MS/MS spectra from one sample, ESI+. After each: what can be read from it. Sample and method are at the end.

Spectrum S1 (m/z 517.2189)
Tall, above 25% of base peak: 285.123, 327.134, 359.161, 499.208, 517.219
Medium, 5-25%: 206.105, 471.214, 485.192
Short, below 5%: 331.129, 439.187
Neutral losses: H2O to 499.208. Ranked ion formulas (unconfirmed): C26H33N2O9+, score 0.82; C27H37N2O4S2+, score 0.09. The first would be C26H32N2O9 as [M+H]+. If C26H33N2O9+: fragment formulas: 499.208 C26H31N2O8+, 485.192 C25H29N2O8+, 471.214 C25H31N2O7+, 439.187 C24H27N2O6+, 359.161 C19H23N2O5+, 331.129 C17H19N2O5+, 327.134 C18H19N2O4+, 285.123 C16H17N2O3+. Retention time: 313 s.

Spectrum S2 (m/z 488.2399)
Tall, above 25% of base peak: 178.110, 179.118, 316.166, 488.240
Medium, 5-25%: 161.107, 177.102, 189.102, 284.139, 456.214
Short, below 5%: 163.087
Neutral losses: CH4O to 456.214. Ranked ion formulas (unconfirmed): C25H34N3O7+, score 0.72. The first would be C25H33N3O7 as [M+H]+. If C25H34N3O7+: assigned ions: 456.214 C24H30N3O6+, 316.166 C17H22N3O3+, 284.139 C16H18N3O2+, 189.102 C11H13N2O+, 179.118 C10H15N2O+, 177.102 C10H13N2O+, 163.087 C9H11N2O+, 161.107 C10H13N2+. Retention time: 315 s.

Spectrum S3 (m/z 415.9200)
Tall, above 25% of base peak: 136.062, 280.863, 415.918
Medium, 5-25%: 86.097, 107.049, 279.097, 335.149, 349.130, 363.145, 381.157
By mass alone: 136.062 C5H6N5+, 107.049 C7H7O+, 86.097 C5H12N+. Commonly read as 136.062 (protonated adenine), though other structures fit. Retention time: 316 s.

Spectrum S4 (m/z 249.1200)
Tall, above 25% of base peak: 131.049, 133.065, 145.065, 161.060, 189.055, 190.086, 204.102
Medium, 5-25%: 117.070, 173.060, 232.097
No annotation. Retention time: 298 s.

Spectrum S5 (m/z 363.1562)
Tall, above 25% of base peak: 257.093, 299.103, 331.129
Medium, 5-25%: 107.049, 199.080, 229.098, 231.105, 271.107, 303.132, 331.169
Ion C18H23N2O6+, likely [M+H]+ of C18H22N2O6; structure open. (p = 0.76). Retention time: 310 s.
Peak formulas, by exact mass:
  107.049 C7H7O+
  229.098 C13H13N2O2+
  231.105 C17H13N+•
  257.093 C14H13N2O3+
  271.107 C15H15N2O3+ loss of C3H8O3
  299.103 C16H15N2O4+ loss of C2H8O2
  331.129 C17H19N2O5+ loss of CH4O

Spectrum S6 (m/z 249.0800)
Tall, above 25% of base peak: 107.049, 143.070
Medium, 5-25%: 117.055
By mass alone: 143.070 C7H11O3+, 117.055 C5H9O3+, 107.049 C7H7O+. Ranked ion formulas (unconfirmed): C10H17O5S+, score 0.24. Retention time: 322 s.

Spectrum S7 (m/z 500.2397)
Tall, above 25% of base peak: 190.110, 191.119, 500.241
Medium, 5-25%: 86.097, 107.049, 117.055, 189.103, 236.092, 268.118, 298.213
Best ion formula, uncertain: C26H34N3O7+. (p = 0.57). Retention time: 309 s.
Peak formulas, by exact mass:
  86.097 C5H12N+
  107.049 C7H7O+
  117.055 C5H9O3+
  189.103 C11H13N2O+
  190.110 C11H14N2O+•
  191.119 C11H15N2O+
  236.092 C12H14NO4+
  268.118 C13H18NO5+
  298.213 C15H28N3O3+
  500.241 precursor

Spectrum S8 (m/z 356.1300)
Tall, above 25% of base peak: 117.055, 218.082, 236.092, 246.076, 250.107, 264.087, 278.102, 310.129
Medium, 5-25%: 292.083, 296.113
Best ion formula, uncertain: C20H19FNO4+. (p = 0.66). Retention time: 296 s.
Peak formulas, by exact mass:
  117.055 C5H9O3+
  218.082 C12H12NO3+
  236.092 C12H14NO4+
  246.076 C13H12NO4+
  250.107 C13H16NO4+

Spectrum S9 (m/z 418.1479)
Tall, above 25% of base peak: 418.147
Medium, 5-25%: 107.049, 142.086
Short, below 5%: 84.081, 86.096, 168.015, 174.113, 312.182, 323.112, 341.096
Ion C19H25NNaO8+, likely [M+Na]+ of C19H25NO8; structure open. This ion alone may not settle the call. (p = 0.88). Retention time: 300 s.
Peak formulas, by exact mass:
  84.081 C5H10N+
  86.096 C5H12N+
  107.049 C7H7O+
  142.086 C7H12NO2+
  168.015 C3H6NO7+
  174.113 C8H16NO3+
  323.112 C16H19O7+ loss of C3H6NNaO
  418.147 precursor

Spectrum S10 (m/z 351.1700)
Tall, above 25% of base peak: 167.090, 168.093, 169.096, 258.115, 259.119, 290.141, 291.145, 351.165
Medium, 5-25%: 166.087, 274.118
Unknown. Retention time: 308 s.

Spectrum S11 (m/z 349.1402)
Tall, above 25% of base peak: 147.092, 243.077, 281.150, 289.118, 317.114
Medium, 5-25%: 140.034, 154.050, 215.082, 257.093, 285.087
Ion C17H21N2O6+, likely [M+H]+ of C17H20N2O6; structure open. (p = 0.86). Retention time: 317 s.
Peak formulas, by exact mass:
  140.034 C6H6NO3+
  147.092 C9H11N2+
  154.050 C7H8NO3+
  215.082 C12H11N2O2+
  243.077 C13H11N2O3+
  257.093 C14H13N2O3+ loss of C3H8O3
  285.087 C15H13N2O4+ loss of C2H8O2
  289.118 C15H17N2O4+ loss of C2H4O2
  317.114 C16H17N2O5+ loss of CH4O

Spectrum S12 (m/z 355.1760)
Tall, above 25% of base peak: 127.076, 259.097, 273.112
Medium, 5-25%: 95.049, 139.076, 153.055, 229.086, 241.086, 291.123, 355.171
Likely metal adduct ion. (p = 0.53). Retention time: 319 s.

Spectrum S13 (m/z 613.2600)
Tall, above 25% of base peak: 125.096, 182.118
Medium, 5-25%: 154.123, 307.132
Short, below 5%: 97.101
By mass alone: 154.123 C9H16NO+, 125.096 C8H13O+. Ranked ion formulas (unconfirmed): C28H41N2O13+, score 0.21. Retention time: 308 s.

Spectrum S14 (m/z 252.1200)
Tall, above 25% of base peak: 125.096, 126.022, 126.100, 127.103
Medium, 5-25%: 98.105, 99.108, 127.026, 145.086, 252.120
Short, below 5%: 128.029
Best ion formula, uncertain: C11H19NNaO4+. This ion alone may not settle the call. Much of the strong signal is not assigned to this ion. Retention time: 323 s.

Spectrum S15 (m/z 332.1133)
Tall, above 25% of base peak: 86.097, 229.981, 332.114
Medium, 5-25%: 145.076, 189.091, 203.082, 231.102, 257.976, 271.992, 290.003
Best ion formula, uncertain: C17H18NO6+. This ion alone may not settle the call. Retention time: 301 s.

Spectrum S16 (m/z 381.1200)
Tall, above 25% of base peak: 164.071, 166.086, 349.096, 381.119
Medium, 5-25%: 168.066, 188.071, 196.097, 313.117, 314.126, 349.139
By mass alone: 168.066 C8H10NO3+. Retention time: 305 s.

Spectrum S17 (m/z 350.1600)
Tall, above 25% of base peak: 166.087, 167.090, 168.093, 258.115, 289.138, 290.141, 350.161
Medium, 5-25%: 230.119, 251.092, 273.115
Best ion formula, uncertain: C18H24NO6+. This ion alone may not settle the call. Retention time: 309 s.

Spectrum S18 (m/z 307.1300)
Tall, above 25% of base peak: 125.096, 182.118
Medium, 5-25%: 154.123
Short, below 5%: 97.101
Ranked ion formulas (unconfirmed): C15H19N2O5+, score 0.71. The first would be C15H18N2O5 as [M+H]+. If C15H19N2O5+: peaks explained: 182.118 C10H16NO2+, 154.123 C9H16NO+, 125.096 C8H13O+, 97.101 C7H13+. Retention time: 306 s.

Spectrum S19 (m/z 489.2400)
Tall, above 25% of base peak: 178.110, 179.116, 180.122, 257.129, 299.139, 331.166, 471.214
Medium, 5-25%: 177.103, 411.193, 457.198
Neutral losses: C6H6 to 411.193. Retention time: 303 s.

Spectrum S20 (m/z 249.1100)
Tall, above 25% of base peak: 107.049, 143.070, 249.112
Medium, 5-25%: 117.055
By mass alone: 143.070 C7H11O3+, 117.055 C5H9O3+, 107.049 C7H7O+. Ranked ion formulas (unconfirmed): C12H18NaO4+, score 0.21. Retention time: 321 s.

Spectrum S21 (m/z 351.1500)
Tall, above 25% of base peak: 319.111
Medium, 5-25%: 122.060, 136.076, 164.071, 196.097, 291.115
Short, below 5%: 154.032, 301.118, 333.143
By mass alone: 136.076 C8H10NO+, 122.060 C7H8NO+. Ranked ion formulas (unconfirmed): C16H23N4O3S+, score 0.10. Retention time: 304 s.

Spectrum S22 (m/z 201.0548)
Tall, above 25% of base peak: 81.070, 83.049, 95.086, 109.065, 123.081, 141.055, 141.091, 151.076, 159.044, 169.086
Best ion formula, uncertain: C12H9O3+. Retention time: 321 s.

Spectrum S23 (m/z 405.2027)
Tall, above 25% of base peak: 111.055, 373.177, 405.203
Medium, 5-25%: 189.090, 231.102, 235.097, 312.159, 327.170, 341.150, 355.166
Ion C21H29N2O6+, likely [M+H]+ of C21H28N2O6; structure open. (p = 0.84). Retention time: 313 s.
Peak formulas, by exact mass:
  111.055 C5H7N2O+
  231.102 C14H15O3+
  235.097 C13H15O4+
  312.159 C19H22NO3+ loss of C2H7NO3
  327.170 C19H23N2O3+ loss of C2H6O3
  341.150 C19H21N2O4+ loss of C2H8O2
  355.166 C20H23N2O4+ loss of CH6O2
  373.177 C20H25N2O5+ loss of CH4O
  405.203 precursor

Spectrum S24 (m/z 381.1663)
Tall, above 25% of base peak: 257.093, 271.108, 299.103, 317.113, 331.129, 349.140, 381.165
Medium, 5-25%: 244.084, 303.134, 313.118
Ion C18H25N2O7+, likely [M+H]+ of C18H24N2O7; structure open. (p = 0.89). Retention time: 308 s.
Peak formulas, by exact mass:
  244.084 C13H12N2O3+•
  271.108 C15H15N2O3+
  299.103 C16H15N2O4+ loss of C2H10O3
  303.134 C16H19N2O4+ loss of C2H6O3
  313.118 C17H17N2O4+ loss of CH8O3
  317.113 C16H17N2O5+ loss of C2H8O2
  331.129 C17H19N2O5+ loss of CH6O2
  349.140 C17H21N2O6+ loss of CH4O
  381.165 precursor

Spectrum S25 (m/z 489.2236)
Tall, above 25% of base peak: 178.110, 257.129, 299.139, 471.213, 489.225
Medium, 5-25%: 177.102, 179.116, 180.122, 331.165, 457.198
Ion C25H33N2O8+, likely [M+H]+ of C25H32N2O8; structure open. (p = 0.84). Retention time: 302 s.
Peak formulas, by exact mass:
  177.102 C10H13N2O+
  178.110 C10H14N2O+•
  257.129 C15H17N2O2+
  299.139 C17H19N2O3+
  331.165 C18H23N2O4+
  457.198 C24H29N2O7+ loss of CH4O
  471.213 C25H31N2O7+ loss of H2O
  489.225 precursor

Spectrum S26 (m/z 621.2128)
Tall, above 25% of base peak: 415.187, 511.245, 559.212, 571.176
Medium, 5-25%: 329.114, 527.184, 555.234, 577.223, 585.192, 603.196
Neutral losses: 2 H2O to 585.192, CO2 to 577.223. Retention time: 317 s.

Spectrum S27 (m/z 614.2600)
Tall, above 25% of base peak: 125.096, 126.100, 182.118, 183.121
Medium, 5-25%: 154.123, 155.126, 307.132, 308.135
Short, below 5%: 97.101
By mass alone: 154.123 C9H16NO+, 125.096 C8H13O+. Retention time: 308 s.

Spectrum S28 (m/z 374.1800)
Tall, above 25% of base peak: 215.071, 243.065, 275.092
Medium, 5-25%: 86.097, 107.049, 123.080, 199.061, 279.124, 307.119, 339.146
Ion C17H28NO8+, likely [M+NH4]+ of C17H24O8; structure open. (p = 0.80). Retention time: 311 s.
Peak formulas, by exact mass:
  107.049 C7H7O+
  123.080 C8H11O+
  199.061 C9H11O5+
  243.065 C14H11O4+
  275.092 C15H15O5+ loss of C2H13NO3
  279.124 C15H19O5+ loss of C2H9NO3
  307.119 C16H19O6+ loss of CH9NO2
  339.146 C17H23O7+ loss of H2O + NH3

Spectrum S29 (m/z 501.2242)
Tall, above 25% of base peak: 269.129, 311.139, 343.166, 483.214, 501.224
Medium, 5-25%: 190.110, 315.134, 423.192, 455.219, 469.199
Ion C26H33N2O8+, likely [M+H]+ of C26H32N2O8; structure open. (p = 0.73). Retention time: 314 s.
Peak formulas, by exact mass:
  190.110 C11H14N2O+•
  269.129 C16H17N2O2+
  311.139 C18H19N2O3+
  315.134 C17H19N2O4+
  343.166 C19H23N2O4+
  423.192 C24H27N2O5+ loss of C2H6O3
  455.219 C25H31N2O6+ loss of CH2O2
  469.199 C25H29N2O7+ loss of CH4O
  483.214 C26H31N2O7+ loss of H2O
  501.224 precursor

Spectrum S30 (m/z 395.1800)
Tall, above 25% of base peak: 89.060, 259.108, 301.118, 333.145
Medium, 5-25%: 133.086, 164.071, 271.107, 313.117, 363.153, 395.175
Best ion formula, uncertain: C19H27N2O7+. This ion alone may not settle the call. (p = 0.52). Retention time: 304 s.
Peak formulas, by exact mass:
  89.060 C4H9O2+
  133.086 C6H13O3+
  164.071 C9H10NO2+
  259.108 C14H15N2O3+
  301.118 C16H17N2O4+ loss of C3H10O3
  313.117 C14H19NO7+•
  333.145 C17H21N2O5+ loss of C2H6O2

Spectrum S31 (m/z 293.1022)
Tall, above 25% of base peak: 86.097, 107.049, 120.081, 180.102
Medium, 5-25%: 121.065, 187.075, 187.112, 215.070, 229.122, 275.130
By mass alone: 121.065 C8H9O+, 120.081 C8H10N+, 107.049 C7H7O+, 86.097 C5H12N+. Commonly read as 120.081 (phenylalanine immonium), 86.097 (leucine or isoleucine immonium), though other structures fit. Retention time: 316 s.

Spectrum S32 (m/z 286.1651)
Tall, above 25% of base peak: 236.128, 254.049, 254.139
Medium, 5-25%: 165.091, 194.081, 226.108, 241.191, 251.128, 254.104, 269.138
Best ion formula, uncertain: C14H24NO5+. (p = 0.83). Retention time: 322 s.
Peak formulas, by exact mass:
  165.091 C10H13O2+
  226.108 C11H16NO4+ loss of C3H8O
  236.128 C13H18NO3+ loss of CH6O2
  251.128 C14H19O4+ loss of H2O + NH3
  254.139 C13H20NO4+ loss of CH4O
  269.138 C14H21O5+ loss of NH3
Ranked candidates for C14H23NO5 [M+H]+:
  0.17 cladosporiumin H, COC(CC(O)=C1C(=O)NC(C(C)C)C1=O)CC(C)O
  0.13 COC(CNC(C)=C(C(C)=O)C(C(C)=O)=C(C)O)OC
  0.70 none of these

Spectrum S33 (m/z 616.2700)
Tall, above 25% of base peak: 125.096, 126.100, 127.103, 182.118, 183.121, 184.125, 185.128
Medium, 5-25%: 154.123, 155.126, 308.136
By mass alone: 154.123 C9H16NO+, 125.096 C8H13O+. Retention time: 307 s.

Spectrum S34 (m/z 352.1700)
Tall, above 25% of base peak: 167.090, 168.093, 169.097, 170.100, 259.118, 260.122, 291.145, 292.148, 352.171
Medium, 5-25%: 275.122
Neutral losses: C2H4O2 to 292.148. Retention time: 308 s.

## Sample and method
Source given for the study: environmental samples
MS platform: Q Exactive
Material: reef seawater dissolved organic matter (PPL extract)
Extract: solid-phase extraction (PPL)
Setting: coral reef, Moorea
Title: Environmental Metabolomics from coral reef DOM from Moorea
